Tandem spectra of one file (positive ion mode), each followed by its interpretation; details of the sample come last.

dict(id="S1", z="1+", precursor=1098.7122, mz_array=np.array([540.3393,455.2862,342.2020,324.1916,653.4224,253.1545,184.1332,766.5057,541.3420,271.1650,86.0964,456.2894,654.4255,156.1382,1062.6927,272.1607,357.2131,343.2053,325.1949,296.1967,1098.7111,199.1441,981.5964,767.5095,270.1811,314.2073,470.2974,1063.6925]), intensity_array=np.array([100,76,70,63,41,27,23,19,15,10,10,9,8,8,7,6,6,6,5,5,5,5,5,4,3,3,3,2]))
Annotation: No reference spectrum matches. No confident formula. Small ions: 156.1382 C9H18NO+, 86.0964 C5H12N+. It comes off at 6.3 min.

dict(id="S2", z="1+", precursor=439.2681, mz_array=np.array([147.1169,229.1952,187.1483,109.1013,161.1326,121.1013,257.1900,173.1326,119.0856,239.1796,137.0963,133.1013,159.1169,145.1013,107.0856,149.1326,275.2010,135.1168,147.0806,95.0856,201.1640,69.0336,69.0700,197.1326,177.1275,67.0544,230.1988,81.0700]), intensity_array=np.array([100,80,66,51,41,41,40,26,23,22,20,20,19,19,18,16,15,15,15,14,13,12,11,10,10,9,9,8]), label=["","C17H25+","C14H19+","C8H13+","C12H17+","","C18H25O+","C13H17+","C9H11+","C18H23+","C9H13O+","","C12H15+","C11H13+","C8H11+","C11H17+","C18H27O2+","","C10H11O+","C7H11+","C15H21+","C4H5O+","C5H9+","C15H17+","C12H17O+","C5H7+","","C6H9+"])
Annotation: C24H39O7+; most likely C24H38O7 as [M+H]+. No structure assigned. Confidence 0.82. It comes off at 6.3 min.

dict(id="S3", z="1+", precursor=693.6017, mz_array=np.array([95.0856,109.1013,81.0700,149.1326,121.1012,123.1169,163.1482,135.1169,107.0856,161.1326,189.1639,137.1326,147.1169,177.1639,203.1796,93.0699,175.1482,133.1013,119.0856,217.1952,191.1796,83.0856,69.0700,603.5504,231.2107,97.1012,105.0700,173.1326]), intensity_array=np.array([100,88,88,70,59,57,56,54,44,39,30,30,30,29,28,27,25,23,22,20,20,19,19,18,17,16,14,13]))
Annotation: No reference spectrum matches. Candidate ion formulas, none certain: C43H81O6+ 0.61. The first would be C43H80O6 as [M+H]+. Assuming C43H81O6+: main product ions: 603.5504 C43H71O+, 231.2107 C17H27+, 217.1952 C16H25+, 203.1796 C15H23+, 191.1796 C14H23+, 189.1639 C14H21+, 177.1639 C13H21+, 175.1482 C13H19+, 173.1326 C13H17+, 163.1482 C12H19+, 161.1326 C12H17+, 149.1326 C11H17+, 137.1326 C10H17+, 119.0856 C9H11+, 109.1013 C8H13+, 107.0856 C8H11+, 105.0700 C8H9+, 97.1012 C7H13+, 95.0856 C7H11+, 93.0699 C7H9+, 83.0856 C6H11+, 81.0700 C6H9+, 69.0700 C5H9+. It comes off at 6.3 min.

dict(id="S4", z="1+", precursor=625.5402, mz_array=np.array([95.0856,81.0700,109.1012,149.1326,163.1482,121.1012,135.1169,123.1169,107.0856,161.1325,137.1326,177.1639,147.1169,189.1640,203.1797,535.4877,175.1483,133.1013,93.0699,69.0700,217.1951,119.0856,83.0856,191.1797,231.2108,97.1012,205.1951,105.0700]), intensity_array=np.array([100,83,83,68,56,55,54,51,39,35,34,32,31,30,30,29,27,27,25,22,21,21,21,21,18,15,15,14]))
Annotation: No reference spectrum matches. Candidate ion formulas, none certain: C38H73O6+ 0.87. The first would be C38H72O6 as [M+H]+. Assuming C38H73O6+: fragment formulas: 535.4877 C38H63O+, 231.2108 C17H27+, 217.1951 C16H25+, 205.1951 C15H25+, 203.1797 C15H23+, 191.1797 C14H23+, 189.1640 C14H21+, 177.1639 C13H21+, 175.1483 C13H19+, 163.1482 C12H19+, 161.1325 C12H17+, 149.1326 C11H17+, 137.1326 C10H17+, 119.0856 C9H11+, 109.1012 C8H13+, 107.0856 C8H11+, 105.0700 C8H9+, 97.1012 C7H13+, 95.0856 C7H11+, 93.0699 C7H9+, 83.0856 C6H11+, 81.0700 C6H9+, 69.0700 C5H9+. It comes off at 6.3 min.

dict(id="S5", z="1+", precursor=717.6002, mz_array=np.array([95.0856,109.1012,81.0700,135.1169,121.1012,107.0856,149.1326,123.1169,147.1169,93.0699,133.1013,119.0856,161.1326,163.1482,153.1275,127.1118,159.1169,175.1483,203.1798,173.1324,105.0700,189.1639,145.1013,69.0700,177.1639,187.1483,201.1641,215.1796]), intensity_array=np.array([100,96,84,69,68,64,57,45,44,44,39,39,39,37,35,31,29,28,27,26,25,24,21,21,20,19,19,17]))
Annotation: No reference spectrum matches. Candidate ion formulas, none certain: C40H81N2O8+ 0.28; C45H81O6+ 0.18. Small ions: 173.1324 C13H17+, 163.1482 C12H19+, 161.1326 C12H17+, 159.1169 C12H15+, 153.1275 C10H17O+, 149.1326 C11H17+, 145.1013 C11H13+, 127.1118 C8H15O+, 119.0856 C9H11+, 109.1012 C8H13+, 107.0856 C8H11+, 105.0700 C8H9+, 95.0856 C7H11+, 93.0699 C7H9+, 81.0700 C6H9+, 69.0700 C5H9+. It comes off at 6.3 min.

dict(id="S6", z="1+", precursor=539.4676, mz_array=np.array([95.0856,81.0700,109.1013,149.1326,163.1482,123.1169,135.1169,121.1012,107.0856,161.1326,137.1326,189.1639,467.4245,177.1639,203.1797,175.1482,133.1013,147.1169,93.0700,83.0856,231.2108,69.0700,119.0856,217.1951,191.1796,205.1952,97.1012,113.0962]), intensity_array=np.array([100,88,87,72,71,59,58,52,42,37,36,34,32,31,29,28,27,27,24,23,23,23,22,21,20,17,16,15]), label=["C7H11+","C6H9+","C8H13+","C11H17+","C12H19+","","","","C8H11+","C12H17+","C10H17+","C14H21+","C33H55O+ loss of H8O4","C13H21+","C15H23+","C13H19+","","","C7H9+","C6H11+","C17H27+","C5H9+","C9H11+","C16H25+","C14H23+","C15H25+","C7H13+","C7H13O+"])
Annotation: Ion formula probably C33H63O5+. This ion alone may not settle the call. Confidence 0.74. It comes off at 6.3 min.

dict(id="S7", z="1+", precursor=741.4776, mz_array=np.array([69.0700,109.1012,147.1169,159.1168,161.1325,173.1325,121.1012,95.0855,97.1012,123.1168,201.1639,133.1012,71.0856,85.1012,81.0699,111.1168,107.0855,57.0702,83.0855,229.1590,257.1900,145.1012,135.1169,119.0856,149.1325,187.1481,160.1247,255.1746]), intensity_array=np.array([100,99,86,83,79,78,74,66,53,52,49,44,43,42,42,41,40,38,36,35,35,34,33,31,31,29,29,29]), label=["C5H9+","C8H13+","","C12H15+","C12H17+","C13H17+","","C7H11+","C7H13+","","C15H21+","","C5H11+","C6H13+","C6H9+","C8H15+","C8H11+","C4H9+","C6H11+","C16H21O+","C18H25O+","C11H13+","","C9H11+","C11H17+","C14H19+","C12H16+•","C18H23O+"])
Annotation: Ion formula probably C40H69O12+. This ion alone may not settle the call. Confidence 0.54. It comes off at 6.4 min.

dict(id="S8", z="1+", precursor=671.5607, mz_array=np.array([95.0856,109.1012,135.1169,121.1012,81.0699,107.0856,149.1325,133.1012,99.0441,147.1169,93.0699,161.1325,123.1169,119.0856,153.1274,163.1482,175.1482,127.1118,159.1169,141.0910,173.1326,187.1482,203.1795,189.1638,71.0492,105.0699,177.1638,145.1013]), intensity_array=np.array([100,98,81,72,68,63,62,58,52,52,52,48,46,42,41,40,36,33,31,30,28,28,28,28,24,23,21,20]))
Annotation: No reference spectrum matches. Candidate ion formulas, none certain: C43H75O5+ 0.86. The first would be C43H74O5 as [M+H]+. Assuming C43H75O5+: assigned ions: 203.1795 C15H23+, 189.1638 C14H21+, 187.1482 C14H19+, 177.1638 C13H21+, 175.1482 C13H19+, 173.1326 C13H17+, 163.1482 C12H19+, 161.1325 C12H17+, 159.1169 C12H15+, 153.1274 C10H17O+, 149.1325 C11H17+, 145.1013 C11H13+, 141.0910 C8H13O2+, 127.1118 C8H15O+, 119.0856 C9H11+, 109.1012 C8H13+, 107.0856 C8H11+, 105.0699 C8H9+, 99.0441 C5H7O2+, 95.0856 C7H11+, 93.0699 C7H9+, 81.0699 C6H9+, 71.0492 C4H7O+. It comes off at 6.4 min.

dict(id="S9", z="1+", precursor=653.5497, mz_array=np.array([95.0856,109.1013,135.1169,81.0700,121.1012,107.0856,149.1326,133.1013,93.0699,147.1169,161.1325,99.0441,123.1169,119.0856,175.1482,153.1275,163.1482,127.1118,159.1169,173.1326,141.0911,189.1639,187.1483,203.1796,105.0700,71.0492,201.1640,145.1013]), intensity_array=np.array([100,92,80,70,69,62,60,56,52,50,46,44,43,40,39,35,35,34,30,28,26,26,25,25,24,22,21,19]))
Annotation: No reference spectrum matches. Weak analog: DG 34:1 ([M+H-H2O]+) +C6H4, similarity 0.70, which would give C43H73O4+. Candidate ion formulas, none certain: C43H73O4+ 0.90. The first would be C43H72O4 as [M+H]+. Assuming C43H73O4+: fragments: 203.1796 C15H23+, 201.1640 C15H21+, 189.1639 C14H21+, 187.1483 C14H19+, 175.1482 C13H19+, 173.1326 C13H17+, 163.1482 C12H19+, 161.1325 C12H17+, 159.1169 C12H15+, 153.1275 C10H17O+, 149.1326 C11H17+, 145.1013 C11H13+, 141.0911 C8H13O2+, 127.1118 C8H15O+, 119.0856 C9H11+, 109.1013 C8H13+, 107.0856 C8H11+, 105.0700 C8H9+, 99.0441 C5H7O2+, 95.0856 C7H11+, 93.0699 C7H9+, 81.0700 C6H9+, 71.0492 C4H7O+. It comes off at 6.4 min.

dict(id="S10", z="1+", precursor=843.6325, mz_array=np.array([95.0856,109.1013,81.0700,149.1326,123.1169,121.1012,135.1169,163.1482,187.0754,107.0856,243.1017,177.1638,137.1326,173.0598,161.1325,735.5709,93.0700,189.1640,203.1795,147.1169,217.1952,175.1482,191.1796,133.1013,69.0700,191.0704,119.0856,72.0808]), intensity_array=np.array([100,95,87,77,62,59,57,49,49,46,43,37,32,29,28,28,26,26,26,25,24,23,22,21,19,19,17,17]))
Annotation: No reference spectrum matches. No confident formula. Small ions: 163.1482 C12H19+, 161.1325 C12H17+, 149.1326 C11H17+, 137.1326 C10H17+, 119.0856 C9H11+, 109.1013 C8H13+, 107.0856 C8H11+, 95.0856 C7H11+, 93.0700 C7H9+, 81.0700 C6H9+, 72.0808 C4H10N+, 69.0700 C5H9+. It comes off at 6.5 min.

dict(id="S11", z="1+", precursor=681.5792, mz_array=np.array([95.0856,109.1013,81.0700,135.1169,121.1012,107.0856,149.1326,123.1169,147.1169,93.0699,119.0856,163.1481,161.1325,133.1013,175.1482,203.1796,189.1639,105.0700,159.1169,177.1639,69.0700,173.1326,127.1118,153.1275,137.1326,67.0544,145.1013,201.1638]), intensity_array=np.array([100,88,81,60,58,53,53,49,37,33,33,32,32,30,25,22,22,21,21,20,18,18,18,17,16,15,15,14]), label=["C7H11+","C8H13+","C6H9+","","","C8H11+","C11H17+","","","C7H9+","C9H11+","C12H19+","C12H17+","","C13H19+","C15H23+","C14H21+","C8H9+","C12H15+","C13H21+","C5H9+","C13H17+","C8H15O+","C10H17O+","C10H17+","C5H7+","C11H13+","C15H21+"])
Annotation: Ion formula probably C45H77O4+. This ion alone may not settle the call. Confidence 0.66. It comes off at 6.5 min.

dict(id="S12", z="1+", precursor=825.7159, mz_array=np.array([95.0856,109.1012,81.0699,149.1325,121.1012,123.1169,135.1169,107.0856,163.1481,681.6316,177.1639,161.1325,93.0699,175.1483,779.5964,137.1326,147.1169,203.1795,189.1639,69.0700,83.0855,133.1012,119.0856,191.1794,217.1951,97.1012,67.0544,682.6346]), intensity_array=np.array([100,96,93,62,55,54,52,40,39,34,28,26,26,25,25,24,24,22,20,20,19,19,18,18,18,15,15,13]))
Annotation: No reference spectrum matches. No confident formula. Small ions: 163.1481 C12H19+, 161.1325 C12H17+, 149.1325 C11H17+, 137.1326 C10H17+, 119.0856 C9H11+, 109.1012 C8H13+, 107.0856 C8H11+, 97.1012 C7H13+, 95.0856 C7H11+, 93.0699 C7H9+, 83.0855 C6H11+, 81.0699 C6H9+, 69.0700 C5H9+, 67.0544 C5H7+. It comes off at 6.5 min.

dict(id="S13", z="1+", precursor=699.5925, mz_array=np.array([95.0856,81.0700,109.1013,121.1012,135.1169,149.1326,107.0856,123.1169,147.1169,93.0699,119.0856,133.1013,163.1482,161.1325,175.1483,189.1640,105.0700,159.1169,69.0700,203.1795,177.1639,173.1325,83.0855,145.1012,67.0544,153.1274,127.1118,187.1483]), intensity_array=np.array([100,93,87,63,59,56,54,48,41,39,34,33,32,30,24,23,23,22,21,20,19,19,17,17,17,16,16,16]), label=["C7H11+","C6H9+","C8H13+","","","C11H17+","C8H11+","","","C7H9+","C9H11+","","C12H19+","C12H17+","C13H19+","C14H21+","C8H9+","C12H15+","C5H9+","C15H23+","C13H21+","C13H17+","C6H11+","C11H13+","C5H7+","C10H17O+","C8H15O+","C14H19+"])
Annotation: Ion formula probably C45H79O5+. Confidence 0.76. It comes off at 6.5 min.

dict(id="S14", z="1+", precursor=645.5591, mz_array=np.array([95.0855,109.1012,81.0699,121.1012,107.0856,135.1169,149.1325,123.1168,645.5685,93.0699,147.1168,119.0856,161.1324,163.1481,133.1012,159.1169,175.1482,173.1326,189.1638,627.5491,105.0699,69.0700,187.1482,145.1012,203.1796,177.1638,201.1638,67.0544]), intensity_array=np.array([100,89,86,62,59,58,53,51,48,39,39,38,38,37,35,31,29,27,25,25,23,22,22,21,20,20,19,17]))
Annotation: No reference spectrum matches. Candidate ion formulas, none certain: C45H73O2+ 0.88. Assuming C45H73O2+: main product ions: 627.5491 C45H71O+, 203.1796 C15H23+, 201.1638 C15H21+, 189.1638 C14H21+, 187.1482 C14H19+, 177.1638 C13H21+, 175.1482 C13H19+, 173.1326 C13H17+, 163.1481 C12H19+, 161.1324 C12H17+, 159.1169 C12H15+, 149.1325 C11H17+, 145.1012 C11H13+, 119.0856 C9H11+, 109.1012 C8H13+, 107.0856 C8H11+, 105.0699 C8H9+, 95.0855 C7H11+, 93.0699 C7H9+, 81.0699 C6H9+, 69.0700 C5H9+, 67.0544 C5H7+. Precursor loses H2O to 627.5491. It comes off at 6.5 min.

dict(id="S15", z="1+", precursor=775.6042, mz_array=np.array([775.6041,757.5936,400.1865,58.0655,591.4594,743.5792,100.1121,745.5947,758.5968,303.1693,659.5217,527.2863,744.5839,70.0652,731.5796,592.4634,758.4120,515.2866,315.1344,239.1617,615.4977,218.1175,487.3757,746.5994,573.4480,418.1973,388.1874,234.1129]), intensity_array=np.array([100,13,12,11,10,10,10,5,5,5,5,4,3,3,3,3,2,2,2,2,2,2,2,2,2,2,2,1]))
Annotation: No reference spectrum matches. No confident formula. Precursor loses H2O to 757.5936, CH2O to 745.5947, CH4O to 743.5792. Small ions: 100.1121 C6H14N+, 70.0652 C4H8N+, 58.0655 C3H8N+. Commonly read as 70.0652 (proline immonium), though other structures fit. It comes off at 6.5 min.

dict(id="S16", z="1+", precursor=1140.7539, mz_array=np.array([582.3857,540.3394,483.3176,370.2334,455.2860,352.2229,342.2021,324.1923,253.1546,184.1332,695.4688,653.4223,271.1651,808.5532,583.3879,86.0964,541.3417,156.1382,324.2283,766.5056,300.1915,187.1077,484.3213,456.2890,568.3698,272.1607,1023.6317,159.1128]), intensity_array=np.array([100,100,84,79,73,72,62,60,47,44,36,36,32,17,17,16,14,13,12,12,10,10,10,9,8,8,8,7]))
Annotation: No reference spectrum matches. No confident formula. Small ions: 159.1128 C7H15N2O2+, 156.1382 C9H18NO+, 86.0964 C5H12N+. Commonly read as 86.0964 (leucine or isoleucine immonium), though other structures fit. It comes off at 6.5 min.

dict(id="S17", z="1+", precursor=663.5689, mz_array=np.array([95.0856,109.1013,81.0700,135.1169,121.1012,107.0856,149.1326,123.1169,93.0700,147.1169,119.0856,163.1482,133.1013,161.1326,159.1169,175.1483,105.0700,189.1639,69.0700,203.1796,173.1327,145.1013,67.0544,153.1275,177.1639,127.1118,187.1483,201.1640]), intensity_array=np.array([100,92,87,66,63,60,53,48,43,38,36,35,34,33,27,26,24,23,22,21,20,19,19,19,19,18,17,15]), label=["C7H11+","C8H13+","C6H9+","","","C8H11+","C11H17+","","C7H9+","","C9H11+","C12H19+","","C12H17+","C12H15+","C13H19+","C8H9+","C14H21+","C5H9+","C15H23+","C13H17+","C11H13+","C5H7+","C10H17O+","C13H21+","C8H15O+","C14H19+","C15H21+"])
Annotation: Ion formula probably C45H75O3+. Confidence 0.59. It comes off at 6.5 min.

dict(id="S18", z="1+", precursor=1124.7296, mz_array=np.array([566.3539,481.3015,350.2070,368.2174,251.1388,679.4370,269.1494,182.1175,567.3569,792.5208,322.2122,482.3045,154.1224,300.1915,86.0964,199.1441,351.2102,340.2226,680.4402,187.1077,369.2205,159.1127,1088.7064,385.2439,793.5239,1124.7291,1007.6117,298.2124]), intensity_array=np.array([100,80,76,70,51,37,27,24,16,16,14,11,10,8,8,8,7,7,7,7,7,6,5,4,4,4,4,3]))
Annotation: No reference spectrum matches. No confident formula. Small ions: 159.1127 C7H15N2O2+, 154.1224 C9H16NO+, 86.0964 C5H12N+. It comes off at 6.5 min.

dict(id="S19", z="1+", precursor=415.3568, mz_array=np.array([398.2690,121.1012,95.0855,119.0856,109.1012,135.1169,81.0699,200.0919,149.1325,107.0855,161.1324,93.0699,147.1168,133.1012,58.0654,123.1168,163.1482,397.3469,153.1274,189.1638,175.1481,127.1118,105.0699,156.1019,203.1797,312.1705,173.1327,159.1168]), intensity_array=np.array([100,96,94,93,87,83,73,71,62,57,54,46,43,43,42,40,39,36,33,33,33,32,28,28,28,27,26,25]), label=["","","C7H11+","C9H11+","C8H13+","","C6H9+","","C11H17+","C8H11+","C12H17+","C7H9+","","","","","C12H19+","C28H45O+ loss of H2O","C10H17O+","C14H21+","C13H19+","C8H15O+","C8H9+","","C15H23+","","C13H17+","C12H15+"])
Annotation: The ion is C28H47O2+. Confidence 1.00. It comes off at 6.6 min.

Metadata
Species: Alternaria
MS platform: Q Exactive
Sample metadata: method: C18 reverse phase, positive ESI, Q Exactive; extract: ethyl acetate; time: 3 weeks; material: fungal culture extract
Study: Chemical and Genetic Fungal Diversity
